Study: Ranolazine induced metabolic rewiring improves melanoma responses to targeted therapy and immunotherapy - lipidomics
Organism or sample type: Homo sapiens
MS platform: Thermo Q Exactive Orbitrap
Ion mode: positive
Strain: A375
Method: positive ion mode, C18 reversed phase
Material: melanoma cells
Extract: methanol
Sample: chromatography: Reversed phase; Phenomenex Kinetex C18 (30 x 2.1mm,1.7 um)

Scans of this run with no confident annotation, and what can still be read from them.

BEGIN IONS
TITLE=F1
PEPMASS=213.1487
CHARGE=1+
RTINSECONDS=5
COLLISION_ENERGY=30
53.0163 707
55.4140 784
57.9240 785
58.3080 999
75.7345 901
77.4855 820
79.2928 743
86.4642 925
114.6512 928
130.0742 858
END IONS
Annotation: Best ion formula, uncertain: C12H21O3+. A better scan would help confirm this. Some main peaks are unassigned, so the spectrum may be mixed. The spectrum may be mixed.

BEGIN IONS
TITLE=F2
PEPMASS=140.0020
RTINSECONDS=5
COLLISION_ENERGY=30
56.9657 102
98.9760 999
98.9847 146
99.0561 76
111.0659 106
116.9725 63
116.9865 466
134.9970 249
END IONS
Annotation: Likely inorganic or metal-containing ion. A better scan would help confirm this. The spectrum may be mixed.

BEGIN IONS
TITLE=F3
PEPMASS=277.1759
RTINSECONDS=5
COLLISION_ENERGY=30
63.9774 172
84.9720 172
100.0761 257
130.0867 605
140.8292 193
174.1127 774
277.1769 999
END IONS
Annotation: Best ion formula, uncertain: C12H25N2O5+.
Peaks:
  100.0761 C5H10NO+ (C7H15NO4 lost)
  130.0867 C6H12NO2+ (C6H13NO3 lost)
  174.1127 C8H16NO3+ (C4H9NO2 lost)
  277.1769 C12H25N2O5+ precursor

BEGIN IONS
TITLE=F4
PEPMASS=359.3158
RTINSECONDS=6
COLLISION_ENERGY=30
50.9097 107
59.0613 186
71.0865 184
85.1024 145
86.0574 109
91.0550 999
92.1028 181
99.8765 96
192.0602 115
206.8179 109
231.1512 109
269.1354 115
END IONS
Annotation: Best ion formula, uncertain: C21H43O4+. The spectrum may be mixed.
Peaks:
  71.0865 C5H11+
  85.1024 C6H13+
  91.0550 C7H7+

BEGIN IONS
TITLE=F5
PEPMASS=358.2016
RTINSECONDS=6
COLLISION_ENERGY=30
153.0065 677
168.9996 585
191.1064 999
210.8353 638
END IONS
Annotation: Best ion formula, uncertain: C21H28NO4+.

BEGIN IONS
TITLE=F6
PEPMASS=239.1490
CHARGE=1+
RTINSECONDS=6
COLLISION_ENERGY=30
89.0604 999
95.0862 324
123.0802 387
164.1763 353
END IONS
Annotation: [M+H]+ of C10H22O6; best candidate, uncertain: pentaethylene glycol, OCCOCCOCCOCCOCCO. The spectrum may be mixed.
Chance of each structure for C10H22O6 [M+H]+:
  pentaethylene glycol, OCCOCCOCCOCCOCCO: 0.51
  not listed: 0.49
Peaks:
  89.0604 C4H9O2+ (C6H14O4 lost)
  95.0862 C7H11+ (C3H12O6 lost)
  123.0802 C8H11O+ (C2H12O5 lost)

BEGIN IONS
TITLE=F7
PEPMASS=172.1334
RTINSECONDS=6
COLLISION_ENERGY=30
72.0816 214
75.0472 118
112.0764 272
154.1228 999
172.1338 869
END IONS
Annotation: Ion C9H18NO2+, likely [M+H]+ of C9H17NO2; structure open.
Peaks:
  72.0816 C4H10N+ (C5H8O2 lost)
  112.0764 C6H10NO+ (C3H8O lost)
  154.1228 C9H16NO+ (H2O lost)
  172.1338 C9H18NO2+ precursor

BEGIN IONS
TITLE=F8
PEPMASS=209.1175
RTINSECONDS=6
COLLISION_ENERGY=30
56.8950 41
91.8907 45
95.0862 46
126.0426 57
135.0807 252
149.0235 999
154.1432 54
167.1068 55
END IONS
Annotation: Ion formula C12H17O3+; adduct and structure open. May be an in-source fragment. Some main peaks are unassigned, so the spectrum may be mixed. The spectrum may be mixed.

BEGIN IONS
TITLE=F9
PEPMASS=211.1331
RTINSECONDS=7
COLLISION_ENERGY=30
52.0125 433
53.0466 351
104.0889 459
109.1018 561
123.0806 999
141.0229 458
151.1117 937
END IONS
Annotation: Best ion formula, uncertain: C12H19O3+. The spectrum may be mixed.
Chance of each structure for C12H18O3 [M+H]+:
  (2,6,6-trimethyl-5-oxocyclohexen-1-yl)methyl acetate, CC(=O)OCC1=C(C)CCC(=O)C1(C)C: 0.27
  (1,7,7-trimethyl-5-oxo-2-bicyclo[2.2.1]heptanyl) acetate, CC(=O)OC1CC2C(=O)CC1(C)C2(C)C: 0.05
  not listed: 0.68
Peaks:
  109.1018 C8H13+ (C4H6O3 lost)
  123.0806 C8H11O+ (C4H8O2 lost)
  151.1117 C10H15O+ (C2H4O2 lost)

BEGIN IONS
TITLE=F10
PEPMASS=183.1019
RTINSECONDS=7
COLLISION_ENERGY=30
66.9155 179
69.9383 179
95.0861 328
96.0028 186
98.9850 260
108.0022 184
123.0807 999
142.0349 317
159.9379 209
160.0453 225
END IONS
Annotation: Ion formula C10H15O3+; adduct and structure open. A better scan would help confirm this. The spectrum may be mixed.

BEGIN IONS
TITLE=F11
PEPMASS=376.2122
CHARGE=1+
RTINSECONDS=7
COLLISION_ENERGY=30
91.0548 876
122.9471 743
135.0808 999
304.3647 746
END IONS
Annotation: Best ion formula, uncertain: C21H30NO5+. The spectrum may be mixed.
Peaks:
  91.0548 C7H7+
  135.0808 C9H11O+

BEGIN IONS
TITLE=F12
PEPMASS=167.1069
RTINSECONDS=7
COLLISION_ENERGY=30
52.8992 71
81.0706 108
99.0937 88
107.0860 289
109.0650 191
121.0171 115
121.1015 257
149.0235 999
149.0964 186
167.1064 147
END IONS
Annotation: Ion formula C10H15O2+; adduct and structure open. The spectrum may be mixed.

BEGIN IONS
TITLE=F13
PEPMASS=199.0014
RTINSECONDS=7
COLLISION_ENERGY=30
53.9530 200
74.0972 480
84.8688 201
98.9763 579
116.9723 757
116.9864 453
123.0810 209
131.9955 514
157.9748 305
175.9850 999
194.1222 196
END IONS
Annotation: Likely inorganic or metal-containing ion. The spectrum may be mixed.

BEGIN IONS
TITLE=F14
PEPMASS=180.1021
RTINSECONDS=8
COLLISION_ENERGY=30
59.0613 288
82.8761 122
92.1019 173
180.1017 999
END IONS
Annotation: Best ion formula, uncertain: C10H14NO2+.

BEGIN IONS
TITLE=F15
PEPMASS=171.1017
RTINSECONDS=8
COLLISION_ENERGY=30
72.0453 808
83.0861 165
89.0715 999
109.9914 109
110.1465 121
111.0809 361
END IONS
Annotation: Ion formula C9H15O3+; adduct and structure open. A better scan would help confirm this. The spectrum may be mixed.

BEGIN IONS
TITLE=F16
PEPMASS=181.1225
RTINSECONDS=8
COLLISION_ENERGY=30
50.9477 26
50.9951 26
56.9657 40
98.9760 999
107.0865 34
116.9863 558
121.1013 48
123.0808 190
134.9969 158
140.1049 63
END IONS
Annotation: Ion formula C11H17O2+; adduct and structure open. Another ion of the same compound would help confirm this. Some main peaks are unassigned, so the spectrum may be mixed. The spectrum may be mixed.

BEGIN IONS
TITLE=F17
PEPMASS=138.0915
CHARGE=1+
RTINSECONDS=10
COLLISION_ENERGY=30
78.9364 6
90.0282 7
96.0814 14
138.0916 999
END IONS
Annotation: Ion C8H12NO+, likely [M+H]+ of C8H11NO; structure open.
Chance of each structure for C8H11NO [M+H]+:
  2-Acetyl-1-ethylpyrrole, CCn1cccc1C(C)=O: 0.41
  not listed: 0.59
Peaks:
  96.0814 C6H10N+ (C2H2O lost)
  138.0916 C8H12NO+ precursor

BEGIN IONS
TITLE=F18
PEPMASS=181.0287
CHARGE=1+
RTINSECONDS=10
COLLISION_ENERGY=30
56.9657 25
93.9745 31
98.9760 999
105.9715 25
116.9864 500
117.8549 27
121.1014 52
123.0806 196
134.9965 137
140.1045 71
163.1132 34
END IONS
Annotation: Likely inorganic or metal-containing ion.

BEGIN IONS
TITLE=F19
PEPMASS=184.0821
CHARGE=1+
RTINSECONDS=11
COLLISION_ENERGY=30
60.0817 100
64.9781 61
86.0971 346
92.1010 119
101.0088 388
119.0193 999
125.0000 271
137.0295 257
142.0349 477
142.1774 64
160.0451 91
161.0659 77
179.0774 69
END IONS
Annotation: Losses from the precursor: C3H6 to 142.0349. No confident formula. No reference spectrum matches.
